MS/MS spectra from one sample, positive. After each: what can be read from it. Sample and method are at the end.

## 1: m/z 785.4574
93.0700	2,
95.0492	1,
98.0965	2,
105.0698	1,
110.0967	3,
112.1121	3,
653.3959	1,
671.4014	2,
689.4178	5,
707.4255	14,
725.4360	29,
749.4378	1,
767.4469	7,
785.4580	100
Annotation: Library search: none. No formula scored well. Low-mass fragments fit 112.1121 C7H14N+, 110.0967 C7H12N+, 98.0965 C6H12N+, 93.0700 C7H9+. Observed at 549 s.

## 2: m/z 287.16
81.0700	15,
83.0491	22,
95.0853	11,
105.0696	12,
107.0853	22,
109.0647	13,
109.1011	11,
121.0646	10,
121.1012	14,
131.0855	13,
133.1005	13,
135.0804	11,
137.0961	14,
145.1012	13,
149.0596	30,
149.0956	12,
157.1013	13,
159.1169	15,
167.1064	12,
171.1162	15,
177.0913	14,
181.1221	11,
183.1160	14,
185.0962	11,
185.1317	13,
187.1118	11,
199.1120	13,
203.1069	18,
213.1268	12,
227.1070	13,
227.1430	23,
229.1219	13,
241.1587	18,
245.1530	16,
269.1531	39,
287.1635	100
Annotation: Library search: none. No formula scored well. Low-mass fragments fit 167.1064 C10H15O2+, 159.1169 C12H15+, 149.0956 C10H13O+, 137.0961 C9H13O+, 135.0804 C9H11O+, 131.0855 C10H11+, 121.1012 C9H13+, 121.0646 C8H9O+, 109.1011 C8H13+, 109.0647 C7H9O+, 107.0853 C8H11+, 105.0696 C8H9+, 95.0853 C7H11+, 83.0491 C5H7O+, 81.0700 C6H9+. Observed at 550 s.

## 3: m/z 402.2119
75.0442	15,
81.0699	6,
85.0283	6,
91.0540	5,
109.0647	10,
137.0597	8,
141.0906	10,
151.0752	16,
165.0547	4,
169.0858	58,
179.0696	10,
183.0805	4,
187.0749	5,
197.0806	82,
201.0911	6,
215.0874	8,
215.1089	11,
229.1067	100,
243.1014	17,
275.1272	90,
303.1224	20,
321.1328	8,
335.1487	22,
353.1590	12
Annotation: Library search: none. No formula scored well. Low-mass fragments fit 169.0858 C9H13O3+, 151.0752 C9H11O2+, 141.0906 C8H13O2+, 137.0597 C8H9O2+, 109.0647 C7H9O+, 91.0540 C7H7+, 85.0283 C4H5O2+, 81.0699 C6H9+, 75.0442 C3H7O2+. Observed at 550 s.

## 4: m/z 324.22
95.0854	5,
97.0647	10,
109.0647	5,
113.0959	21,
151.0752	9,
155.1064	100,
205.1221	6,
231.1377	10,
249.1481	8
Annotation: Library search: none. No formula scored well. Low-mass fragments fit 113.0959 C7H13O+, 109.0647 C7H9O+, 97.0647 C6H9O+, 95.0854 C7H11+. Observed at 550 s.

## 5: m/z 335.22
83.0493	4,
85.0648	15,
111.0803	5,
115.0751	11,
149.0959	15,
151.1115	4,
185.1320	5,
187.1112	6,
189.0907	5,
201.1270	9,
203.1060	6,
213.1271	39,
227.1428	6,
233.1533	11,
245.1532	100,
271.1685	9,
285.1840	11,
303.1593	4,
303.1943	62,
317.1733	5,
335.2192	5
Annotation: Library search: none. No formula scored well. Low-mass fragments fit 149.0959 C10H13O+, 115.0751 C6H11O2+, 111.0803 C7H11O+, 85.0648 C5H9O+. Observed at 551 s.

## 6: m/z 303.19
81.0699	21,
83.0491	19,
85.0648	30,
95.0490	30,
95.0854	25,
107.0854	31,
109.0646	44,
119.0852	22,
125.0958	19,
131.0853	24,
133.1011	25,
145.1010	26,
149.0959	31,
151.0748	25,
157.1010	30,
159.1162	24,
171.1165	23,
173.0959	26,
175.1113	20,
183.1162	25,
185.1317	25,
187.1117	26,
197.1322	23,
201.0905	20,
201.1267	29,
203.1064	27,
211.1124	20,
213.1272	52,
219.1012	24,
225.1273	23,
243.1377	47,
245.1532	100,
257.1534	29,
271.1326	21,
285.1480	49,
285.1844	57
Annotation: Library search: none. No formula scored well. Low-mass fragments fit 171.1165 C13H15+, 159.1162 C12H15+, 157.1010 C12H13+, 133.1011 C10H13+, 131.0853 C10H11+, 125.0958 C8H13O+, 119.0852 C9H11+, 109.0646 C7H9O+, 107.0854 C8H11+, 95.0854 C7H11+, 95.0490 C6H7O+, 85.0648 C5H9O+, 83.0491 C5H7O+, 81.0699 C6H9+. Observed at 551 s.

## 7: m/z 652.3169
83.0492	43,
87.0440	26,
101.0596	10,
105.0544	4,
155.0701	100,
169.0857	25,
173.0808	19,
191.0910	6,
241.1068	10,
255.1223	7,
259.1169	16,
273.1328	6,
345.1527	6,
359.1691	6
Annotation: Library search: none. No formula scored well. Low-mass fragments fit 173.0808 C8H13O4+, 169.0857 C9H13O3+, 155.0701 C8H11O3+, 101.0596 C5H9O2+, 87.0440 C4H7O2+, 83.0492 C5H7O+. Observed at 553 s.

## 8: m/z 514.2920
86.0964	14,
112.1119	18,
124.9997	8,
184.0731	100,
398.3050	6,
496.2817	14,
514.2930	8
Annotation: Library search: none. No formula scored well. Low-mass fragments fit 112.1119 C7H14N+, 86.0964 C5H12N+. Observed at 554 s.

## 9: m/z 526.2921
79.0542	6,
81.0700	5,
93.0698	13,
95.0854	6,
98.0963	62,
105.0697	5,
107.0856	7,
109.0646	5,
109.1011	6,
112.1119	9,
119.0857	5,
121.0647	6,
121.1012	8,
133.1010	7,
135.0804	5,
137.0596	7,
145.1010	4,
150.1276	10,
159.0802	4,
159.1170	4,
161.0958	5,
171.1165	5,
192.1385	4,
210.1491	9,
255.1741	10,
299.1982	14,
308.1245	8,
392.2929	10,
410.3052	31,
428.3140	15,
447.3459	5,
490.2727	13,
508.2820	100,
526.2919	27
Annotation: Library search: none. No formula scored well. Low-mass fragments fit 150.1276 C10H16N+, 137.0596 C8H9O2+, 133.1010 C10H13+, 121.1012 C9H13+, 121.0647 C8H9O+, 119.0857 C9H11+, 112.1119 C7H14N+, 109.1011 C8H13+, 107.0856 C8H11+, 105.0697 C8H9+, 98.0963 C6H12N+, 95.0854 C7H11+, 93.0698 C7H9+, 79.0542 C6H7+. Observed at 555 s.

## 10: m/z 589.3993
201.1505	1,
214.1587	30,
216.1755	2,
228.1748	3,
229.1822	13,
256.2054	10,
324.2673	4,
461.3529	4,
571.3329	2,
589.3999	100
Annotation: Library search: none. No formula scored well. Observed at 555 s.

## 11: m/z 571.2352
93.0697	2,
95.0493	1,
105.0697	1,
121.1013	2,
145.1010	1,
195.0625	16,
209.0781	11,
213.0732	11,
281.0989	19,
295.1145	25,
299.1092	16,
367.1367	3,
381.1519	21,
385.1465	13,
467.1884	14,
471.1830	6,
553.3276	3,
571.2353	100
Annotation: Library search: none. No formula scored well. Low-mass fragments fit 121.1013 C9H13+, 95.0493 C6H7O+, 93.0697 C7H9+. Observed at 556 s.

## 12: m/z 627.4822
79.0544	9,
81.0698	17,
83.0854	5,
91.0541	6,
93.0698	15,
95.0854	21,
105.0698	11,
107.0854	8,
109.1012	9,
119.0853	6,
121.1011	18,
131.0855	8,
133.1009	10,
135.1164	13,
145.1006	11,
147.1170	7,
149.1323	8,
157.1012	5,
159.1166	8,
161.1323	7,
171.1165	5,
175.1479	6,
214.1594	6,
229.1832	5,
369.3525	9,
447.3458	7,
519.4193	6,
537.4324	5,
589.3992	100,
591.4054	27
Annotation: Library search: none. No formula scored well. Low-mass fragments fit 171.1165 C13H15+, 161.1323 C12H17+, 159.1166 C12H15+, 157.1012 C12H13+, 149.1323 C11H17+, 147.1170 C11H15+, 135.1164 C10H15+, 133.1009 C10H13+, 131.0855 C10H11+, 121.1011 C9H13+, 119.0853 C9H11+, 109.1012 C8H13+, 107.0854 C8H11+, 105.0698 C8H9+, 95.0854 C7H11+, 93.0698 C7H9+, 91.0541 C7H7+, 81.0698 C6H9+, 79.0544 C6H7+. Observed at 556 s.

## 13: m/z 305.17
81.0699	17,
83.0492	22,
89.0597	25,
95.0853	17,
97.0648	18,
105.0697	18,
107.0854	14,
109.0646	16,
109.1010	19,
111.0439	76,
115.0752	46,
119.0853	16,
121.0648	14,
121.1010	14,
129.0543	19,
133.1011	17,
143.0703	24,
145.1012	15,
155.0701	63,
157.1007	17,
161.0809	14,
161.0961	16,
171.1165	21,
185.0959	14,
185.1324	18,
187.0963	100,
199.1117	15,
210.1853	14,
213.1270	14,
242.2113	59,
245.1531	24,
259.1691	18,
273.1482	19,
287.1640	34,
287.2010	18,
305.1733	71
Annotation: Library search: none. No formula scored well. Low-mass fragments fit 161.0809 C7H13O4+, 155.0701 C8H11O3+, 143.0703 C7H11O3+, 133.1011 C10H13+, 129.0543 C6H9O3+, 121.1010 C9H13+, 121.0648 C8H9O+, 115.0752 C6H11O2+, 111.0439 C6H7O2+, 109.1010 C8H13+, 109.0646 C7H9O+, 107.0854 C8H11+, 105.0697 C8H9+, 97.0648 C6H9O+, 95.0853 C7H11+, 89.0597 C4H9O2+, 83.0492 C5H7O+, 81.0699 C6H9+. Often a marker: 89.0597 (polyethylene glycol unit); isomers are possible. Observed at 557 s.

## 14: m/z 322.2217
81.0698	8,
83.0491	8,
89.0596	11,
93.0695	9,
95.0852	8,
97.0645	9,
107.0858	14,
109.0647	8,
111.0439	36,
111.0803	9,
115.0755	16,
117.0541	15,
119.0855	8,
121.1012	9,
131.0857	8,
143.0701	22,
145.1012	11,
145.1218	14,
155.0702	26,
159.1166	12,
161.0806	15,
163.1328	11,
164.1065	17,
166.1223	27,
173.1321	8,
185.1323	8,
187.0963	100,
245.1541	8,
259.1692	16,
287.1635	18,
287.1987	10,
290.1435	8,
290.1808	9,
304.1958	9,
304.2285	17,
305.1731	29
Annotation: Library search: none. No formula scored well. Low-mass fragments fit 163.1328 C8H19O3+, 161.0806 C7H13O4+, 145.1218 C8H17O2+, 131.0857 C10H11+, 121.1012 C9H13+, 119.0855 C9H11+, 117.0541 C5H9O3+, 115.0755 C6H11O2+, 111.0803 C7H11O+, 111.0439 C6H7O2+, 109.0647 C7H9O+, 107.0858 C8H11+, 97.0645 C6H9O+, 95.0852 C7H11+, 93.0695 C7H9+, 89.0596 C4H9O2+, 83.0491 C5H7O+, 81.0698 C6H9+. Observed at 559 s.

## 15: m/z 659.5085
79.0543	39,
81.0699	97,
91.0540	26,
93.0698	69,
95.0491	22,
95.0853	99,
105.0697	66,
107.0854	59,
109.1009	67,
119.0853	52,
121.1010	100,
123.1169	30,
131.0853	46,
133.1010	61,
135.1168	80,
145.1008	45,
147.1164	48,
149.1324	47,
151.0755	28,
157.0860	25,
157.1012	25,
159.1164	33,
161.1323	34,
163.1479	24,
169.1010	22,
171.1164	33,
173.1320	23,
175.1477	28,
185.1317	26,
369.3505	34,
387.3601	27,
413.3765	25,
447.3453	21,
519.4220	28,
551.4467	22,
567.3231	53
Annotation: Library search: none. No formula scored well. Low-mass fragments fit 173.1320 C13H17+, 171.1164 C13H15+, 169.1010 C13H13+, 163.1479 C12H19+, 161.1323 C12H17+, 159.1164 C12H15+, 157.1012 C12H13+, 157.0860 C8H13O3+, 151.0755 C9H11O2+, 149.1324 C11H17+, 147.1164 C11H15+, 135.1168 C10H15+, 133.1010 C10H13+, 131.0853 C10H11+, 123.1169 C9H15+, 121.1010 C9H13+, 119.0853 C9H11+, 109.1009 C8H13+, 107.0854 C8H11+, 105.0697 C8H9+, 95.0853 C7H11+, 95.0491 C6H7O+, 93.0698 C7H9+, 91.0540 C7H7+, 81.0699 C6H9+, 79.0543 C6H7+. Often a marker: 91.0540 (benzyl or tropylium); isomers are possible. Observed at 561 s.

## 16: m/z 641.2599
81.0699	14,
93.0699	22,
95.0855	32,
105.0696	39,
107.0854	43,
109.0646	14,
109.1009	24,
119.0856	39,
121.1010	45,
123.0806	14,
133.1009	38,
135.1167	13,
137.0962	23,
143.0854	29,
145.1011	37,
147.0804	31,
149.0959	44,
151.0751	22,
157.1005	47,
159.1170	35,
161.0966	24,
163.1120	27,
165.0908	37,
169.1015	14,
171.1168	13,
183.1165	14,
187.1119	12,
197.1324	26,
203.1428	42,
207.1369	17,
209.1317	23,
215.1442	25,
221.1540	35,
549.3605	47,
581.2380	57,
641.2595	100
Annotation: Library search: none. No formula scored well. Low-mass fragments fit 171.1168 C13H15+, 169.1015 C13H13+, 165.0908 C10H13O2+, 163.1120 C11H15O+, 159.1170 C12H15+, 157.1005 C12H13+, 151.0751 C9H11O2+, 149.0959 C10H13O+, 143.0854 C11H11+, 137.0962 C9H13O+, 135.1167 C10H15+, 133.1009 C10H13+, 123.0806 C8H11O+, 121.1010 C9H13+, 119.0856 C9H11+, 109.1009 C8H13+, 109.0646 C7H9O+, 107.0854 C8H11+, 105.0696 C8H9+, 95.0855 C7H11+, 93.0699 C7H9+, 81.0699 C6H9+. Observed at 563 s.
